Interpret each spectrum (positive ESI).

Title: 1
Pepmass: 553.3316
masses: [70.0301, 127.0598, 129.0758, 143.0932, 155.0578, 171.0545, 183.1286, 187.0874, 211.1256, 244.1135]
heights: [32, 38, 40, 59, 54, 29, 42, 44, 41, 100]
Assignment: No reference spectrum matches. Formula: undetermined. Low-mass fragments fit 143.0932 C5H11N4O+. Retention time: 2.7 min.

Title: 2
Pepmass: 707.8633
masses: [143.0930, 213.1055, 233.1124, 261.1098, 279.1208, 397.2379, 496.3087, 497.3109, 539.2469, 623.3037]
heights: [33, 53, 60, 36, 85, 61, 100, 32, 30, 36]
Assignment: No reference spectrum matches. Formula: undetermined. Low-mass fragments fit 143.0930 C5H11N4O+. Retention time: 2.8 min.

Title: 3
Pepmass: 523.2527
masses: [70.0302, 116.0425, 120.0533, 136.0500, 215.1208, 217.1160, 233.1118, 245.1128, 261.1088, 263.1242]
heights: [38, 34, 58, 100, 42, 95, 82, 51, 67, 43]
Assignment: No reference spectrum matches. Formula: undetermined. Low-mass fragments fit 136.0500 C6H6N3O+. Retention time: 3.0 min.

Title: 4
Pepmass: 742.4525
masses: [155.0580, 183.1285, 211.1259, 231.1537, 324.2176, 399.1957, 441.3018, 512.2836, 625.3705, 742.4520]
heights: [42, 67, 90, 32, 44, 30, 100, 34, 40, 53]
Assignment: Best ion formula, uncertain: C38H60N7O8+. This spectrum alone may not be enough to confirm it. Estimated probability 0.59. Retention time: 3.5 min.
Chance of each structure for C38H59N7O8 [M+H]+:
  CCC(C)C(NC(=O)C(NC(=O)C1CCCN1C(=O)C(Cc1ccccc1)NC(=O)C1CCCN1C(=O)CN)C(C)CC)C(=O)NC(C(=O)O)C(C)C 0.13
  CCC(C)C(NC(=O)C1CCCN1C(=O)C(Cc1ccccc1)NC(=O)C1CCCN1C(=O)CN)C(=O)NC(CC(C)C)C(=O)NC(C(=O)O)C(C)C 0.07
  something else 0.80
Peak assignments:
  742.4520: precursor
  625.3705: C33H49N6O6+
  512.2836: C22H38N7O7+
  399.1957: C27H27O3+
  155.0580: C7H9NO3+•

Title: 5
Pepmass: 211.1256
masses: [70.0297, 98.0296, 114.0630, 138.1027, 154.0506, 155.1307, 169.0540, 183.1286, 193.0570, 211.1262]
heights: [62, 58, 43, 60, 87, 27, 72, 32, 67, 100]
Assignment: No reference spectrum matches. Formula: undetermined. Retention time: 4.0 min.

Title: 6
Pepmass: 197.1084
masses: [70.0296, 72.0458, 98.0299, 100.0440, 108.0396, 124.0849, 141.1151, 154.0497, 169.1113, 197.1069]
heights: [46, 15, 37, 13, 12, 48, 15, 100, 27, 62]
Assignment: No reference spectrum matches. Formula: undetermined. Retention time: 4.0 min.

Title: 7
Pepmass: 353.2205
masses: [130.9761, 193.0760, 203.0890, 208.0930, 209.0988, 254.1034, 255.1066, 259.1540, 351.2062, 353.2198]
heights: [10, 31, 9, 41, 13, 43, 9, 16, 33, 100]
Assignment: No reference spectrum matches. Formula: undetermined. Retention time: 4.1 min.

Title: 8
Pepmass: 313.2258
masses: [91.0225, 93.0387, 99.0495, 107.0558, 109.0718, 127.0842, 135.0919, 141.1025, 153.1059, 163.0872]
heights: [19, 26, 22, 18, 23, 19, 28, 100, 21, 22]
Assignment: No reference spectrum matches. Formula: undetermined. Low-mass fragments fit 141.1025 C7H13N2O+, 135.0919 C8H11N2+. Retention time: 4.1 min.

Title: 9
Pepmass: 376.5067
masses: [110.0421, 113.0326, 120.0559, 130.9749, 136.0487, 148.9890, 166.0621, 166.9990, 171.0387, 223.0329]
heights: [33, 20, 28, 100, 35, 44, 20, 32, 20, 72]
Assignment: Likely inorganic or metal-containing ion. A better scan would help confirm this. Estimated probability 0.77. Retention time: 4.3 min.

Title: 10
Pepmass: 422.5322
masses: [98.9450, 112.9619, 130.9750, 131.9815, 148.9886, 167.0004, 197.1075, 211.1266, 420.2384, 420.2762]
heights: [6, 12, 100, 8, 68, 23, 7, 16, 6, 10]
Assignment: Likely inorganic or metal-containing ion. Estimated probability 0.80. Retention time: 4.3 min.

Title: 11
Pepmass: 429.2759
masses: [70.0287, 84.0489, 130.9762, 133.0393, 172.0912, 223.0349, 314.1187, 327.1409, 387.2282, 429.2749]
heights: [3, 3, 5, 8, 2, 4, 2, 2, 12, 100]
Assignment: Best ion formula, uncertain: C25H37N2O4+. Retention time: 4.4 min.

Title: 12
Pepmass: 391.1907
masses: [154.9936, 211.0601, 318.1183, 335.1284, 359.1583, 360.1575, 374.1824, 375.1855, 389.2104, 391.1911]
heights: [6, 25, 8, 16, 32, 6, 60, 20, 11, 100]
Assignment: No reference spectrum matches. Formula: undetermined. Neutral losses: C4H8 to 335.1284. Retention time: 4.5 min.

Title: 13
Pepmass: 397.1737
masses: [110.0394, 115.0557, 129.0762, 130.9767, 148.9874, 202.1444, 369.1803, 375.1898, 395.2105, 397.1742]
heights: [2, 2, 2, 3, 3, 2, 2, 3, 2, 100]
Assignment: Best ion formula, uncertain: C20H26N2NaO5+. A better scan would help confirm this. Retention time: 4.6 min.

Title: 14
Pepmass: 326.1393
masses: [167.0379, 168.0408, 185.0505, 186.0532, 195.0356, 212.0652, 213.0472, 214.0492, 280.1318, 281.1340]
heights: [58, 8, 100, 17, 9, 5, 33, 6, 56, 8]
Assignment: Best ion formula, uncertain: C19H20NO4+. Much of the strong signal is not assigned to this ion. Retention time: 4.6 min.

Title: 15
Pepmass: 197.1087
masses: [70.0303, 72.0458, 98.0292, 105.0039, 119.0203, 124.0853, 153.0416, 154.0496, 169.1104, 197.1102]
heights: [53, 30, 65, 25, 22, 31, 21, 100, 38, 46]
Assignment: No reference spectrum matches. Formula: undetermined. Retention time: 4.7 min.

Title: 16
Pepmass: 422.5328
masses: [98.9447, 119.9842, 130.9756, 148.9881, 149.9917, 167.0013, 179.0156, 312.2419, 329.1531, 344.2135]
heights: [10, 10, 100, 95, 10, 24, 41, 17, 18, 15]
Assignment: Likely inorganic or metal-containing ion. A better scan would help confirm this. Estimated probability 0.78. Retention time: 5.0 min.

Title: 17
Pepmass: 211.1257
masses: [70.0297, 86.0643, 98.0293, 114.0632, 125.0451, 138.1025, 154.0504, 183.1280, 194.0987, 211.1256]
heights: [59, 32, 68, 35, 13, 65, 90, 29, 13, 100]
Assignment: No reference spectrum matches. Formula: undetermined. Neutral losses: NH3 to 194.0987. Retention time: 5.1 min.

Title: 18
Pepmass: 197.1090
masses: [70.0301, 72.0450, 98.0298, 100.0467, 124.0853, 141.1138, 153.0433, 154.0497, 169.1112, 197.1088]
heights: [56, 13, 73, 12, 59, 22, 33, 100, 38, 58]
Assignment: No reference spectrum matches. Formula: undetermined. Retention time: 5.4 min.

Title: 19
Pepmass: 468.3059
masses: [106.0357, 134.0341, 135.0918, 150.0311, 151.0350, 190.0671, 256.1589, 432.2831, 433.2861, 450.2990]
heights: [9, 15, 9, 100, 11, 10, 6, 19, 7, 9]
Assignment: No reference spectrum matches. Formula: undetermined. Neutral losses: 2 H2O to 432.2831. Low-mass fragments fit 135.0918 C8H11N2+. Retention time: 5.4 min.

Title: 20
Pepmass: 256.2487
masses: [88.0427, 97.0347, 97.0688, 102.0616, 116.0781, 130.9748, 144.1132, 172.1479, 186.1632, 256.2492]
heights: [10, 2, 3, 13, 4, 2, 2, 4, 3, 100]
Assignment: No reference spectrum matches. Formula: undetermined. Retention time: 5.9 min.

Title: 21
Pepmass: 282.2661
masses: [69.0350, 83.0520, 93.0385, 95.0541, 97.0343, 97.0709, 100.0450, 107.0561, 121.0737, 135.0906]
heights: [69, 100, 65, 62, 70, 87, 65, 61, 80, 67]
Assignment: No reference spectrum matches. Formula: undetermined. Retention time: 6.0 min.

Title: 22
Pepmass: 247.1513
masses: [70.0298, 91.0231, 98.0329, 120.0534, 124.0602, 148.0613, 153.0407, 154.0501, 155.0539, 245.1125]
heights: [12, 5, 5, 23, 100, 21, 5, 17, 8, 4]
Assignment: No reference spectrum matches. Formula: undetermined. Retention time: 6.1 min.

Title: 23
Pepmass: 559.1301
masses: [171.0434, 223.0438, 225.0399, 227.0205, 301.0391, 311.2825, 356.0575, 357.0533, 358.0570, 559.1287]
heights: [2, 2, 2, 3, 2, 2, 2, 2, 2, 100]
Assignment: Best ion formula, uncertain: C26H25ClN6NaO3S+. A better scan would help confirm this. Estimated probability 0.69. Retention time: 6.2 min.
Chance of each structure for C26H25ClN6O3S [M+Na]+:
  N#CCCN(C1CCCC1)S(=O)(=O)c1ccc(Nc2ncc3c(n2)-c2ccc(Cl)cc2NC(=O)C3)cc1 0.08
  [C-]#[N+]CCN(C1CCCC1)S(=O)(=O)c1ccc(Nc2ncc3c(n2)-c2ccc(Cl)cc2NC(=O)C3)cc1 0.03
  something else 0.89

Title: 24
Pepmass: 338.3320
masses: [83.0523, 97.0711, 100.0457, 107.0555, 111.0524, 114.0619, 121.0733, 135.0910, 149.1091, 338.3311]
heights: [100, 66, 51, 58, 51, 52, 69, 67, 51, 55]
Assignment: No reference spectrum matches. Formula: undetermined. Retention time: 6.8 min.

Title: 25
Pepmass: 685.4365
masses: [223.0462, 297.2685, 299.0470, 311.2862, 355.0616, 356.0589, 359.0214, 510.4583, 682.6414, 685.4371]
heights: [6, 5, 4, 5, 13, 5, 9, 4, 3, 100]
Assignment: Ion formula C42H63NaO4P+; adduct and structure open. This ion alone may not settle the call. Retention time: 6.9 min.

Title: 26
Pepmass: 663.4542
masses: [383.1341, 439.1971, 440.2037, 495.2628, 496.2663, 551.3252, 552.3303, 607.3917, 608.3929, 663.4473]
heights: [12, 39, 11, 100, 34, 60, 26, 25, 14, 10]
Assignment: Ion formula C42H64O4P+; adduct and structure open. A better scan would help confirm this. Retention time: 7.2 min.

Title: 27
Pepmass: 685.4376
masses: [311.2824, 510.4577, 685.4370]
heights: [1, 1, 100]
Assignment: Best ion formula, uncertain: C37H67O7P2+. A better scan would help confirm this. Retention time: 7.3 min.

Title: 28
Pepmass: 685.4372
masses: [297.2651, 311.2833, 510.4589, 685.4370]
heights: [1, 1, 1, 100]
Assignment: Best ion formula, uncertain: C37H67O7P2+. A better scan would help confirm this. Retention time: 7.3 min.

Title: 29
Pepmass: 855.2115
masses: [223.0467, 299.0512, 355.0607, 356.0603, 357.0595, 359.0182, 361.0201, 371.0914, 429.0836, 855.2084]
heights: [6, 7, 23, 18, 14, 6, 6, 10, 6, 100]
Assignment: Best ion formula, uncertain: C42H40NaO18+. A better scan would help confirm this. Estimated probability 0.78. Retention time: 7.6 min.
Peak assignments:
  855.2084: precursor
  429.0836: C12H22NaO15+
  371.0914: C23H15O5+
  361.0201: C16H9O10+
  357.0595: C18H13O8+

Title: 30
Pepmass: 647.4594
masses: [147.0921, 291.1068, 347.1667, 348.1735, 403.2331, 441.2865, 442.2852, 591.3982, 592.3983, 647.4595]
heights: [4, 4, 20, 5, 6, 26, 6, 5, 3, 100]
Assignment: Ion formula C42H64O3P+; adduct and structure open. A better scan would help confirm this. Retention time: 7.8 min.

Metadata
Species: Roseomonas sp.
MS platform: impact HD
Preparation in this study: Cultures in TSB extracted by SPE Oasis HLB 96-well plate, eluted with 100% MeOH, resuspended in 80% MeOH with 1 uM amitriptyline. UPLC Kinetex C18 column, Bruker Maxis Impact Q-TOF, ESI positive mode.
Material: culture extract of skin isolate
Setting: human skin isolate
Medium: TSB
Extract: SPE HLB, 100% MeOH elution
Data set: Human Skin Microbiome Isolates
Keywords: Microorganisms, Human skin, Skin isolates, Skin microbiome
